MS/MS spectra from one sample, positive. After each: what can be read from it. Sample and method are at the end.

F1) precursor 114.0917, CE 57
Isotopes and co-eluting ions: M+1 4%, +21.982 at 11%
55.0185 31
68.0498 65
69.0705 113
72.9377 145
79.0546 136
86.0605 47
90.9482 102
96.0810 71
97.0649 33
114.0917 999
C6H12NO+; most likely C6H11NO as [M+H]+. No structure assigned. It comes off at 191 s.
Annotated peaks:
  55.0185 C3H3O+ (loss of C3H9N)
  68.0498 C4H6N+ (loss of C2H6O)
  69.0705 C5H9+ (loss of CH3NO)
  79.0546 C6H7+ (loss of H2O + NH3)
  86.0605 C4H8NO+ (loss of C2H4)
  96.0810 C6H10N+ (loss of H2O)
  97.0649 C6H9O+ (loss of NH3)
  114.0917 C6H12NO+ (precursor)
Candidates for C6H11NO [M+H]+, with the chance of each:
  Caprolactam, OC1=NCCCCC1: 0.21
  cyclopentanecarboxamide, NC(=O)C1CCCC1: 0.03
  2-hydroxyhexanenitrile, CCCCC(O)C#N: 0.03
  something else: 0.73

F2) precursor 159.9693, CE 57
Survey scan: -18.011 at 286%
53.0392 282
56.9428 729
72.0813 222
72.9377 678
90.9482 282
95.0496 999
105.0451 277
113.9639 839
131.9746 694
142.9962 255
Reads as iron adduct ion (FeC3H6NO3+). It comes off at 191 s.

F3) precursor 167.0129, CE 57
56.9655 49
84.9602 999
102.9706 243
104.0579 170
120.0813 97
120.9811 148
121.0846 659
Likely inorganic or metal-containing ion. A better scan would help confirm this. It comes off at 191 s.

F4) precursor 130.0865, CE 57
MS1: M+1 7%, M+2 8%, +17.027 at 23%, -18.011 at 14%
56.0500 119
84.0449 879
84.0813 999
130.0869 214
[M+H]+ of C6H11NO2; best candidate, uncertain: Pipecolic acid, O=C(O)C1CCCCN1. Likely class: Carboxylic acids and derivatives. It comes off at 192 s.
Annotated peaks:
  56.0500 C3H6N+ (loss of C3H6O2)
  84.0449 C4H6NO+ (loss of C2H6O)
  84.0813 C5H10N+ (loss of CH2O2)
  130.0869 C6H12NO2+ (precursor)
Candidates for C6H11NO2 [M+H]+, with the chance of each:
  Pipecolic acid, O=C(O)C1CCCCN1: 0.70
  something else: 0.30

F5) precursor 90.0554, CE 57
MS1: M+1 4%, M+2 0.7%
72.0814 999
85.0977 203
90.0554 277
Ion formula C3H8NO2+; adduct and structure open. A better scan would help confirm this. Much of the strong signal is not assigned to this ion. It comes off at 193 s.

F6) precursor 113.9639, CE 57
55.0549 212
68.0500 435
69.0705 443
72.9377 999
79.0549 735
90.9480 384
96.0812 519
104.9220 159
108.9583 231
Reads as iron adduct ion (FeC2H4NO+). The spectrum may be mixed. It comes off at 193 s.

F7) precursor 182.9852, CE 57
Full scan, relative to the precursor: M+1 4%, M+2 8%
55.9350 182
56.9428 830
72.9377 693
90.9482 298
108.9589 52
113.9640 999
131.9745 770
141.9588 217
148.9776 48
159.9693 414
Likely inorganic or metal-containing ion. It comes off at 193 s.

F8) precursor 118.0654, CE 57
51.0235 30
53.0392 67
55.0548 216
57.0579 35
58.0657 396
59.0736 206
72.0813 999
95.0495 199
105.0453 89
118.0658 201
Ion formula C8H8N+; adduct and structure open. The spectrum may be mixed. It comes off at 193 s.

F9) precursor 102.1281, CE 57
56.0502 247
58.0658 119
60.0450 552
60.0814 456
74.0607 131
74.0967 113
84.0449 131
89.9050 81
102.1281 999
Ion formula C6H16N+; adduct and structure open. The spectrum may be mixed. It comes off at 194 s.

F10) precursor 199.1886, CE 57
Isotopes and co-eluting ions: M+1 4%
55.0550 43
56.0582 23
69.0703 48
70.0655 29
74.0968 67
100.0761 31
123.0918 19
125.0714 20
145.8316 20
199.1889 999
[M+H]+ of C12H23NO; best candidate, uncertain: Azacyclotridecan-2-one, O=C1CCCCCCCCCCCN1. What was isolated is the M+1 isotope of that ion. It comes off at 194 s.

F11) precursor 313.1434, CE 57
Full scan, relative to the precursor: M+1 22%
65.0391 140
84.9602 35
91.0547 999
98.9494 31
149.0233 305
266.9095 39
Likely Benzyl butyl phthalate, CCCCOC(=O)c1ccccc1C(=O)OCc1ccccc1 or a close isomer (C19H20O4, [M+H]+). Likely class: Benzene and substituted derivatives. It comes off at 194 s.
Annotated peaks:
  65.0391 C5H5+
  91.0547 C7H7+
  149.0233 C8H5O3+
Candidates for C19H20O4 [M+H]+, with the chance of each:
  Benzyl butyl phthalate, CCCCOC(=O)c1ccccc1C(=O)OCc1ccccc1: 0.84
  something else: 0.16

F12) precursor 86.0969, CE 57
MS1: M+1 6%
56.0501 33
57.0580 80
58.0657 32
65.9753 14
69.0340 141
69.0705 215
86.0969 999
C5H12N+; most likely C5H11N as [M+H]+. No structure assigned. It comes off at 194 s.
Annotated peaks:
  56.0501 C3H6N+ (loss of C2H6)
  58.0657 C3H8N+ (loss of C2H4)
  69.0705 C5H9+ (loss of NH3)
  86.0969 C5H12N+ (precursor)
Candidates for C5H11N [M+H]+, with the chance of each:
  pentan-2-imine, CCCC(C)=N: 0.15
  Piperidine, C1CCNCC1: 0.10
  something else: 0.75

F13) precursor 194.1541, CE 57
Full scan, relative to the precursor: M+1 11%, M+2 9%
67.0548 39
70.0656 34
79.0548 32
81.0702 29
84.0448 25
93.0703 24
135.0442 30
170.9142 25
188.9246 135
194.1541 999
Ion formula C12H20NO+; adduct and structure open. It comes off at 195 s.
Annotated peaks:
  67.0548 C5H7+
  70.0656 C4H8N+
  79.0548 C6H7+
  81.0702 C6H9+
  84.0448 C4H6NO+
  93.0703 C7H9+
  194.1541 C12H20NO+ (precursor)

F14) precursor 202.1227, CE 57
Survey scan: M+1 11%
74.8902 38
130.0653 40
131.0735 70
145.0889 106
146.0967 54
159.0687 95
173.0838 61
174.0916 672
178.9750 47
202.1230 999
[M+H]+ of C13H15NO; best candidate, uncertain: 6-ethoxy-2,4-dimethylquinoline, CCOc1ccc2nc(C)cc(C)c2c1. Likely class: Quinolines and derivatives. It comes off at 195 s.
Annotated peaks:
  130.0653 C9H8N+ (loss of C4H8O)
  131.0735 C9H9N+•
  145.0889 C10H11N+•
  146.0967 C10H12N+ (loss of C3H4O)
  159.0687 C10H9NO+•
  174.0916 C11H12NO+ (loss of C2H4)
  202.1230 C13H16NO+ (precursor)
Candidates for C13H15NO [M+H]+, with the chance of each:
  6-ethoxy-2,4-dimethylquinoline, CCOc1ccc2nc(C)cc(C)c2c1: 0.67
  something else: 0.33

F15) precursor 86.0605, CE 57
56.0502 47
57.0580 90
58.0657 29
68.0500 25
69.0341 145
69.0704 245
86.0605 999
C4H8NO+; most likely C4H7NO as [M+H]+. No structure assigned. The spectrum may be mixed. It comes off at 195 s.
Annotated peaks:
  56.0502 C3H6N+ (loss of CH2O)
  58.0657 C3H8N+ (loss of CO)
  68.0500 C4H6N+ (loss of H2O)
  69.0341 C4H5O+ (loss of NH3)
  86.0605 C4H8NO+ (precursor)
Candidates, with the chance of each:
  2-Pyrrolidinone, OC1=NCCC1 as [M+H]+: 0.12
  gamma-Aminobutyric acid, NCCCC(=O)O as [M+H-H2O]+: 0.04
  something else: 0.84

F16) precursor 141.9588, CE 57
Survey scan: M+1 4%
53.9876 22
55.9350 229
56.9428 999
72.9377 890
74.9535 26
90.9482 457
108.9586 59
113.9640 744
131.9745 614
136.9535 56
Likely inorganic or metal-containing ion. It comes off at 195 s.

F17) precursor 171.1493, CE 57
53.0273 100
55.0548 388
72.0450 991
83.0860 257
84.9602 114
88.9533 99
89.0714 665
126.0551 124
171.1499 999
[M+H]+ of C9H18N2O; best candidate, uncertain: 3-Cyclohexyl-1,1-dimethylurea, CN(C)C(=O)NC1CCCCC1. It comes off at 195 s.
Annotated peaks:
  55.0548 C4H7+
  72.0450 C3H6NO+ (loss of C6H13N)
  83.0860 C6H11+ (loss of C3H8N2O)
  89.0714 C3H9N2O+ (loss of C6H10)
  171.1499 C9H19N2O+ (precursor)
Candidates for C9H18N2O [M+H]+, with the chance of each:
  3-Cyclohexyl-1,1-dimethylurea, CN(C)C(=O)NC1CCCCC1: 0.55
  something else: 0.45

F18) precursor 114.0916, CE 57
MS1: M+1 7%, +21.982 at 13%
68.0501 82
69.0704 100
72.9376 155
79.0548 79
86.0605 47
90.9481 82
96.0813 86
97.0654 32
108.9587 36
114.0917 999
C6H12NO+; most likely C6H11NO as [M+H]+. No structure assigned. It comes off at 196 s.
Annotated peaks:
  68.0501 C4H6N+ (loss of C2H6O)
  69.0704 C5H9+ (loss of CH3NO)
  79.0548 C6H7+ (loss of H2O + NH3)
  86.0605 C4H8NO+ (loss of C2H4)
  96.0813 C6H10N+ (loss of H2O)
  97.0654 C6H9O+ (loss of NH3)
  114.0917 C6H12NO+ (precursor)
Candidates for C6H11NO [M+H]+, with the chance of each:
  Caprolactam, OC1=NCCCCC1: 0.21
  cyclopentanecarboxamide, NC(=O)C1CCCC1: 0.03
  2-hydroxyhexanenitrile, CCCCC(O)C#N: 0.03
  something else: 0.73

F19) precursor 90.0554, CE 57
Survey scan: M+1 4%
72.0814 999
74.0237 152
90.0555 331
Ion formula C3H8NO2+; adduct and structure open. A better scan would help confirm this. It comes off at 197 s.

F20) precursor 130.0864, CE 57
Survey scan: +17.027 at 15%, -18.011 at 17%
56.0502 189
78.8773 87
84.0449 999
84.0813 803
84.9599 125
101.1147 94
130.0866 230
[M+H]+ of C6H11NO2; best candidate, uncertain: Pipecolic acid, O=C(O)C1CCCCN1. Likely class: Carboxylic acids and derivatives. It comes off at 197 s.
Annotated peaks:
  56.0502 C3H6N+ (loss of C3H6O2)
  84.0449 C4H6NO+ (loss of C2H6O)
  84.0813 C5H10N+ (loss of CH2O2)
  130.0866 C6H12NO2+ (precursor)
Candidates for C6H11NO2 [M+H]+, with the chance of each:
  Pipecolic acid, O=C(O)C1CCCCN1: 0.68
  something else: 0.32

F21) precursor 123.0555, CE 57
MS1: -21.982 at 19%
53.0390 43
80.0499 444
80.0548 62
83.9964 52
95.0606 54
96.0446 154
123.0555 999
[M+H]+ of C6H6N2O, probably Nicotinamide, NC(=O)c1cccnc1. Likely class: Pyridines and derivatives. It comes off at 197 s.
Annotated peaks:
  53.0390 C4H5+ (loss of C2H2N2O)
  80.0499 C5H6N+ (loss of HNCO)
  95.0606 C5H7N2+ (loss of CO)
  96.0446 C5H6NO+ (loss of HCN)
  123.0555 C6H7N2O+ (precursor)
Candidates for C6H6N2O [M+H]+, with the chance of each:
  Nicotinamide, NC(=O)c1cccnc1: 0.88
  Isonicotinamide, NC(=O)c1ccncc1: 0.04
  something else: 0.08

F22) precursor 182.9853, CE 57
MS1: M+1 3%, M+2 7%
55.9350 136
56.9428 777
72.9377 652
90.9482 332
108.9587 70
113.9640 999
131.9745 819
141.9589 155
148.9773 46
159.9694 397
Likely inorganic or metal-containing ion. It comes off at 198 s.

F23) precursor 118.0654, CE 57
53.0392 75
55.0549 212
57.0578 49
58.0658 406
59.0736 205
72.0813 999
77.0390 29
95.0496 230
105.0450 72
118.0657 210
Ion formula C8H8N+; adduct and structure open. The spectrum may be mixed. It comes off at 198 s.

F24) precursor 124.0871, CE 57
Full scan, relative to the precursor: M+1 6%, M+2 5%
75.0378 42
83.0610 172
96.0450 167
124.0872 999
Best ion formula, uncertain: C6H10N3+. It comes off at 198 s.

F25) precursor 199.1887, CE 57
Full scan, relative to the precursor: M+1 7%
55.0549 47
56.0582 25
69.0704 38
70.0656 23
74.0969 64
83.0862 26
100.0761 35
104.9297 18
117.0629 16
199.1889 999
[M+H]+ of C12H23NO, probably Azacyclotridecan-2-one, O=C1CCCCCCCCCCCN1. What was isolated is the M+1 isotope of that ion. It comes off at 199 s.

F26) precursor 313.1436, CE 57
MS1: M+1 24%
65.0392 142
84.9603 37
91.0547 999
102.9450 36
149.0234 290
Likely Benzyl butyl phthalate, CCCCOC(=O)c1ccccc1C(=O)OCc1ccccc1 or a close isomer (C19H20O4, [M+H]+). Likely class: Benzene and substituted derivatives. It comes off at 199 s.
Annotated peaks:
  65.0392 C5H5+
  91.0547 C7H7+
  149.0234 C8H5O3+
Candidates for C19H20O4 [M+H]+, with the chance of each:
  Benzyl butyl phthalate, CCCCOC(=O)c1ccccc1C(=O)OCc1ccccc1: 0.85
  something else: 0.15

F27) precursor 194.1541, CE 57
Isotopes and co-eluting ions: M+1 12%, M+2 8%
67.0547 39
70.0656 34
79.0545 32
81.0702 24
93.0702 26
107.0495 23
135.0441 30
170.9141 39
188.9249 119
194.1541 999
Ion formula C12H20NO+; adduct and structure open. It comes off at 199 s.
Annotated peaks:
  67.0547 C5H7+
  70.0656 C4H8N+
  79.0545 C6H7+
  81.0702 C6H9+
  93.0702 C7H9+
  107.0495 C7H7O+ (loss of C5H13N)
  194.1541 C12H20NO+ (precursor)

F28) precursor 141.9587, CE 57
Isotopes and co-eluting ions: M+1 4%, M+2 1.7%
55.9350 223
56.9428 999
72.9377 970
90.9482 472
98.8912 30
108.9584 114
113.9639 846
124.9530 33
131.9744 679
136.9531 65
Likely inorganic or metal-containing ion. It comes off at 200 s.

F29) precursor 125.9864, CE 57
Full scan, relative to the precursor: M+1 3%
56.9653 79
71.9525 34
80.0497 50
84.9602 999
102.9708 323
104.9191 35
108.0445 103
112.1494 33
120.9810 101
Reads as calcium adduct ion (CaC3H4NO2+). It comes off at 200 s.

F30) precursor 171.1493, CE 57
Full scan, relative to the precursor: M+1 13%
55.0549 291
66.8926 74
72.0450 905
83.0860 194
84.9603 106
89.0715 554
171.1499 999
C9H19N2O+; most likely C9H18N2O as [M+H]+. No structure assigned. It comes off at 200 s.
Annotated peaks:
  55.0549 C4H7+
  72.0450 C3H6NO+ (loss of C6H13N)
  83.0860 C6H11+ (loss of C3H8N2O)
  89.0715 C3H9N2O+ (loss of C6H10)
  171.1499 C9H19N2O+ (precursor)
Candidates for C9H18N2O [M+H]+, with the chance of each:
  3-Cyclohexyl-1,1-dimethylurea, CN(C)C(=O)NC1CCCCC1: 0.28
  something else: 0.72

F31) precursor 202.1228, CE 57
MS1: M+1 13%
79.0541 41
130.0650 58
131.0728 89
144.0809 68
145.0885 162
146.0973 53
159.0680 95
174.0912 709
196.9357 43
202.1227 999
[M+H]+ of C13H15NO; best candidate, uncertain: 6-ethoxy-2,4-dimethylquinoline, CCOc1ccc2nc(C)cc(C)c2c1. It comes off at 200 s.
Annotated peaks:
  79.0541 C6H7+
  130.0650 C9H8N+ (loss of C4H8O)
  131.0728 C9H9N+•
  144.0809 C10H10N+ (loss of C3H6O)
  145.0885 C10H11N+•
  146.0973 C10H12N+ (loss of C3H4O)
  159.0680 C10H9NO+•
  174.0912 C11H12NO+ (loss of C2H4)
  202.1227 C13H16NO+ (precursor)
Candidates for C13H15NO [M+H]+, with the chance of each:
  6-ethoxy-2,4-dimethylquinoline, CCOc1ccc2nc(C)cc(C)c2c1: 0.66
  something else: 0.34

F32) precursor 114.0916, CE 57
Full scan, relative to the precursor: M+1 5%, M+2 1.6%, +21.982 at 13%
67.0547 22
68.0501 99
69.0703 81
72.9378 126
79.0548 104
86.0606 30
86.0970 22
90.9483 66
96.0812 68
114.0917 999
[M+H]+ of C6H11NO; best candidate, uncertain: Caprolactam, OC1=NCCCCC1. It comes off at 200 s.
Annotated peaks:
  67.0547 C5H7+ (loss of CH5NO)
  68.0501 C4H6N+ (loss of C2H6O)
  69.0703 C5H9+ (loss of CH3NO)
  79.0548 C6H7+ (loss of H2O + NH3)
  86.0606 C4H8NO+ (loss of C2H4)
  86.0970 C5H12N+ (loss of CO)
  96.0812 C6H10N+ (loss of H2O)
  114.0917 C6H12NO+ (precursor)
Candidates, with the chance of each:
  Caprolactam, OC1=NCCCCC1 as [M+H]+: 0.66
  Aminocaproic acid, NCCCCCC(=O)O as [M+H-H2O]+: 0.04
  something else: 0.30

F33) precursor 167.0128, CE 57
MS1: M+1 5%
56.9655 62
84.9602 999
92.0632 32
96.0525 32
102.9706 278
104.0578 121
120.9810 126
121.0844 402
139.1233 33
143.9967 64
Likely inorganic or metal-containing ion. A better scan would help confirm this. It comes off at 200 s.

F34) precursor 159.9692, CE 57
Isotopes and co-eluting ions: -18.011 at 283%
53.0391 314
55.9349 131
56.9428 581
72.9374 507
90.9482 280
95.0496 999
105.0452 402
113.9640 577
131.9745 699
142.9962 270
Reads as iron adduct ion (FeC3H6NO3+). It comes off at 201 s.

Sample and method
Acquired on: Thermo Q Exactive HF hybrid Orbitrap
Run details: run type: blank
Data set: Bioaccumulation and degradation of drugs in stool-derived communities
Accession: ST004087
